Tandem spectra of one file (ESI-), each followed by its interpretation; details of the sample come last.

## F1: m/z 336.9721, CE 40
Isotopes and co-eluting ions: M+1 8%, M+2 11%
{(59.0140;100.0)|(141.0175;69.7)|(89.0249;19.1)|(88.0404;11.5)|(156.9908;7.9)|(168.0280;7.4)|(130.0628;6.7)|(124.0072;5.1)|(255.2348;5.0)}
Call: Probably not a sample metabolite as such: salt cluster ion, C8H12O8NaK2-. RT 77 s.

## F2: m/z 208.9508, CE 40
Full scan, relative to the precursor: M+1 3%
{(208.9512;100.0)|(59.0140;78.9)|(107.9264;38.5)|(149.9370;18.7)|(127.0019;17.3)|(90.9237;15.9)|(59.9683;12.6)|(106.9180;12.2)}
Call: Reads as inorganic or metal-containing ion. RT 90 s.

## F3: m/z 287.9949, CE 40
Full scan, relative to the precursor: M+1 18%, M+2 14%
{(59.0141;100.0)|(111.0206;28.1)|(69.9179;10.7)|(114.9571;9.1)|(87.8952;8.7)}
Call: Tentative formulas, best first: C8H8N3O5P2- 0.09. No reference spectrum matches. RT 92 s.

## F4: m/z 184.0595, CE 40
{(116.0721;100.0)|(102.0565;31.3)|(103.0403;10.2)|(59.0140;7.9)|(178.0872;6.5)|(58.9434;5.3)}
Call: Best ion formula, uncertain: C6H11NNaO4-. Another ion of the same compound would help confirm this. RT 88 s.
Peak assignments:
  m/z 59.0140 C2H3O2- (loss of C4H8NNaO2)
  m/z 102.0565 C4H8NO2- (loss of C2H3NaO2)
  m/z 103.0403 C4H7O3- (loss of C2H4NNaO)
  m/z 116.0721 C5H10NO2- (loss of CHNaO2)

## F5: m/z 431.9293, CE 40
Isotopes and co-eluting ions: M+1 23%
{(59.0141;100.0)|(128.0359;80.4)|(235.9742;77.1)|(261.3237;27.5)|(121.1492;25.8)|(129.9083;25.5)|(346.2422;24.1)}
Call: No formula scored well. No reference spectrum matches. RT 79 s.

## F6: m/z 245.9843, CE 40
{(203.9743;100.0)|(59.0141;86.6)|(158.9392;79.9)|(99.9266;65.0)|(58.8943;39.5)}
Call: Reads as inorganic or metal-containing ion. RT 91 s.

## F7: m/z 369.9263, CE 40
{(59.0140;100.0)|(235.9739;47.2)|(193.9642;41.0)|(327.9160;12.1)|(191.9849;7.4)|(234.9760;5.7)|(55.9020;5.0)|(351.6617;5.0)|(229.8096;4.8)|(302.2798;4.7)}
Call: Reads as inorganic or metal-containing ion. RT 90 s.

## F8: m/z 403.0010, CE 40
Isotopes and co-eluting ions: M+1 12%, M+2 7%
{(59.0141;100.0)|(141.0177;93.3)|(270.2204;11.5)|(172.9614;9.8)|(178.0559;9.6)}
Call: Probably not a sample metabolite as such: salt cluster ion, C10H15O10Na3K-. This scan alone may not settle the call. RT 89 s.

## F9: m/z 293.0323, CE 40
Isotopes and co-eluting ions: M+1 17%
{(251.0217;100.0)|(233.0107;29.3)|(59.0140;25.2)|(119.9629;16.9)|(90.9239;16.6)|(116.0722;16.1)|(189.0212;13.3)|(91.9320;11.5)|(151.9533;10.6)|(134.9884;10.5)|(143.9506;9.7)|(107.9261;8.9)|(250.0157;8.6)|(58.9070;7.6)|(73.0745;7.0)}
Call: Losses from the precursor: C2H2O to 251.0217, C2H4O2 to 233.0107. No formula scored well. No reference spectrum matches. RT 85 s.

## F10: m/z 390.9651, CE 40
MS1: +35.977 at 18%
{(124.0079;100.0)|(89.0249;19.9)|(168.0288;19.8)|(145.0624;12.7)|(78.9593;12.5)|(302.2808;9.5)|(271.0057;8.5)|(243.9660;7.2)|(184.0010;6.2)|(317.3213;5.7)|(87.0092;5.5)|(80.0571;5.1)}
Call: No formula scored well. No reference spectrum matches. RT 75 s.

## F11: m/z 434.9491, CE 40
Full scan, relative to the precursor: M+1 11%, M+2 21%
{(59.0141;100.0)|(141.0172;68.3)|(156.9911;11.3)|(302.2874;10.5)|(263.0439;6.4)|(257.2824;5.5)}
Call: Probably not a sample metabolite as such: salt cluster ion, C8H15O12PNaK2-. RT 89 s.

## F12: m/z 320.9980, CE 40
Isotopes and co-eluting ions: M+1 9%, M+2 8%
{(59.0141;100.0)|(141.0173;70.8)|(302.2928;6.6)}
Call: Probably not a sample metabolite as such: salt cluster ion, C6H12O10PNa2-. RT 88 s.

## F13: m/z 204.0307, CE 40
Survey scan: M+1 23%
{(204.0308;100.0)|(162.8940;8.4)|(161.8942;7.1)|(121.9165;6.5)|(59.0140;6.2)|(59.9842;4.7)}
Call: Reads as inorganic or metal-containing ion. RT 85 s.

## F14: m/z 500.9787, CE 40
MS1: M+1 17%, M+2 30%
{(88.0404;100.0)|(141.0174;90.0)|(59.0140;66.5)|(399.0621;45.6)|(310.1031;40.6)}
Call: Probably not a sample metabolite as such: salt cluster ion, C12H18O12Na3K2-. This scan alone may not settle the call. RT 79 s.

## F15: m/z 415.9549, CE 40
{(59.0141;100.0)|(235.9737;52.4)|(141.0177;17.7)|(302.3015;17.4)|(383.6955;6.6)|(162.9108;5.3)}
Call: Probably not a sample metabolite as such: salt cluster ion, C8H14NO10PNaK2-. RT 94 s.

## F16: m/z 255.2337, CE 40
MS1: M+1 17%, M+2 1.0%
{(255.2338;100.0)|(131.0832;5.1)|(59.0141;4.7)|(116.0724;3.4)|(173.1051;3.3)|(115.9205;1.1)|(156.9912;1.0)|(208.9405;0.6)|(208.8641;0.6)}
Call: C16H31O2-; most likely C16H32O2 as [M-H]-. No structure assigned. RT 91 s.

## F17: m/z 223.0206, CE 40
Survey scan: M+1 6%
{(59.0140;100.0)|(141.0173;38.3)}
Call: Probably not a sample metabolite as such: salt cluster ion, C6H9O6Na2-. RT 89 s.

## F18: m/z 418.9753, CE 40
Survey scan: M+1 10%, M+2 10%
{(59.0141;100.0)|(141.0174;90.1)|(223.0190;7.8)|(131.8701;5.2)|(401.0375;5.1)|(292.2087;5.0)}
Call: Probably not a sample metabolite as such: salt cluster ion, C10H15O10Na2K2-. RT 89 s.

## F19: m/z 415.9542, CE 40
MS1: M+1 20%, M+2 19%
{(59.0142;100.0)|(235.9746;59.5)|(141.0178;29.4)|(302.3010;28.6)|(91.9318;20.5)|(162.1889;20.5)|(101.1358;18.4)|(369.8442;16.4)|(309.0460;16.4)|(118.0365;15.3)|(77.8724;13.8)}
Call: Probably not a sample metabolite as such: salt cluster ion, C8H14NO10PNaK2-. RT 79 s.

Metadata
Organism: Mus musculus
Instrument: Thermo Q Exactive HF hybrid Orbitrap
Study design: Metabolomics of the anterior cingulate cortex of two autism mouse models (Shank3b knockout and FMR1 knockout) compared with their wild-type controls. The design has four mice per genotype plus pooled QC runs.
Material: anterior cingulate cortex
Genotype: FMR1 knockout
Sample: chromatography: Reversed phase; Thermo Hypersil GOLD aQ (100 x 2.1mm,1.9um); treatment: KO; sample source: Anterior Cingulate Cortex
Project: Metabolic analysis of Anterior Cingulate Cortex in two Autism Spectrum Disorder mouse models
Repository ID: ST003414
